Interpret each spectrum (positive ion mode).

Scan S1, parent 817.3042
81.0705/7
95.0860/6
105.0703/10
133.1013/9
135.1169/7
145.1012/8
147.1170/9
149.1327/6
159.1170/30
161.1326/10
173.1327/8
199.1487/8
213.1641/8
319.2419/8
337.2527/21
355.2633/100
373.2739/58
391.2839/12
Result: By mass alone: 173.1327 C13H17+, 161.1326 C12H17+, 159.1170 C12H15+, 149.1327 C11H17+, 147.1170 C11H15+, 145.1012 C11H13+, 135.1169 C10H15+, 133.1013 C10H13+, 105.0703 C8H9+, 95.0860 C7H11+, 81.0705 C6H9+. RT 4.7 min.

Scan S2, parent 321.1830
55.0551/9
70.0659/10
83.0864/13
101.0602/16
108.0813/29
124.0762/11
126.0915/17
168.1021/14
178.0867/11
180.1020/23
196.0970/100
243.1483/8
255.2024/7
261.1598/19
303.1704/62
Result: By mass alone: 126.0915 C7H12NO+, 124.0762 C7H10NO+, 108.0813 C7H10N+, 101.0602 C5H9O2+. RT 2.8 min.

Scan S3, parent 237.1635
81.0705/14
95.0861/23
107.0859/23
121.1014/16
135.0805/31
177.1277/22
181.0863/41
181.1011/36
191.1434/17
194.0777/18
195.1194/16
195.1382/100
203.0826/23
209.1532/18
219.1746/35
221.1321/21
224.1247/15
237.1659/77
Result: Composition C18H21+; not identified further. A better scan would help confirm this. RT 4.6 min.

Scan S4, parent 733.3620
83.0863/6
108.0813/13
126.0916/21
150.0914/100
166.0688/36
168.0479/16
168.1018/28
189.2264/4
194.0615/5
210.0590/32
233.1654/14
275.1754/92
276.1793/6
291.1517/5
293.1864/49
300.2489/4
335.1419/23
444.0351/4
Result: By mass alone: 150.0914 C9H12NO+, 126.0916 C7H12NO+, 108.0813 C7H10N+. RT 5.2 min.

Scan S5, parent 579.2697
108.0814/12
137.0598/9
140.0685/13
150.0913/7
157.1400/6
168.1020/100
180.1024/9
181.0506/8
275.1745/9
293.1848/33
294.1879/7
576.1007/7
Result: By mass alone: 150.0913 C9H12NO+, 108.0814 C7H10N+. RT 4.9 min.

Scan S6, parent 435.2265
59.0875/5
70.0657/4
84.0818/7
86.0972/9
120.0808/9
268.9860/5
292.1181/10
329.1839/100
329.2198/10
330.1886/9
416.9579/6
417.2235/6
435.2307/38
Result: Best ion formula, uncertain: C24H32N2NaO4+. This ion alone may not settle the call. RT 3.2 min.
Fragment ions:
  70.0657 C4H8N+
  84.0818 C5H10N+
  86.0972 C5H12N+
  120.0808 C8H10N+
  292.1181 C16H17N2NaO2+•
  329.1839 C17H26N2NaO3+
  435.2307 C24H32N2NaO4+ precursor

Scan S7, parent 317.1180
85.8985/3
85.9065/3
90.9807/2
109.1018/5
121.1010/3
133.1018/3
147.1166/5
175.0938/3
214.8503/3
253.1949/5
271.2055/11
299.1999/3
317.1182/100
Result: By mass alone: 147.1166 C11H15+, 133.1018 C10H13+, 121.1010 C9H13+, 109.1018 C8H13+. RT 5.6 min.

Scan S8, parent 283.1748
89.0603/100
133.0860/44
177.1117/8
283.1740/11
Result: [M+H]+ of C12H26O7, probably Hexaethylene glycol, OCCOCCOCCOCCOCCOCCO. Likely class: Organooxygen compounds. RT 11.7 min.
Ranked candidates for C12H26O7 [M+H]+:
  Hexaethylene glycol, OCCOCCOCCOCCOCCOCCO: 0.83
  something else: 0.17
Fragment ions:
  89.0603 C4H9O2+ (*CCOCCO)
  133.0860 C6H13O3+ (*CCOCCOCCO)
  177.1117 C8H17O4+ (*CCOCCOCCOCCO)
  283.1740 C12H27O7+ precursor

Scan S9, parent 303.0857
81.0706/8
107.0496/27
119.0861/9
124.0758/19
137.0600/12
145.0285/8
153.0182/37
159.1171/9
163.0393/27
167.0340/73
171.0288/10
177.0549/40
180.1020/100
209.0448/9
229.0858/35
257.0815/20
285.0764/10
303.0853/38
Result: Composition C16H15O6+; not identified further. RT 4.2 min.
Fragment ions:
  81.0706 C6H9+
  107.0496 C7H7O+
  119.0861 C9H11+
  137.0600 C8H9O2+
  145.0285 C9H5O2+
  153.0182 C7H5O4+
  163.0393 C9H7O3+
  167.0340 C8H7O4+
  171.0288 C7H7O5+
  177.0549 C10H9O3+
  209.0448 C10H9O5+
  229.0858 C14H13O3+
  257.0815 C15H13O4+
  285.0764 C16H13O5+
  303.0853 C16H15O6+ precursor

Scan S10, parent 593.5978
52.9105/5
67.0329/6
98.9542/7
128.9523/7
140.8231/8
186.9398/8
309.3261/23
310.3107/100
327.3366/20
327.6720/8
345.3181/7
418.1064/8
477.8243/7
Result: Best ion formula, uncertain: C38H77N2O2+. This spectrum alone may not be enough to confirm it. RT 8.9 min.
Ranked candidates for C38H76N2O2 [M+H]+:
  CCCCCCCCCCCCCCCCCC(=O)NCCNC(=O)CCCCCCCCCCCCCCCCC: 0.41
  something else: 0.59
Fragment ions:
  309.3261 C20H41N2+
  310.3107 C20H40NO+
  327.3366 C20H43N2O+

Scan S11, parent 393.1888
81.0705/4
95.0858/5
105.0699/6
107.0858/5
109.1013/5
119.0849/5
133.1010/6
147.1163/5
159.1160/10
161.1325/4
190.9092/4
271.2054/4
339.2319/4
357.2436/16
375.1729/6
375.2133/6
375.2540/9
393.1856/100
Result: By mass alone: 161.1325 C12H17+, 133.1010 C10H13+, 109.1013 C8H13+, 107.0858 C8H11+, 105.0699 C8H9+, 95.0858 C7H11+, 81.0705 C6H9+. RT 3.8 min.

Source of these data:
Sample origin: Rattus norvegicus
Instrument: Q Exactive
Strain: Sprague Dawley
Time: time point 2
Method: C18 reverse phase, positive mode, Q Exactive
Latitude and longitude as deposited: 42.06 N, 87.67 W
Material: feces
Extract: methanol-water methanol-water (1:1)
Treatment: prebiotic diet (GOS and polydextrose)
Title: ONR Primary - Stool and Plasma
Accession: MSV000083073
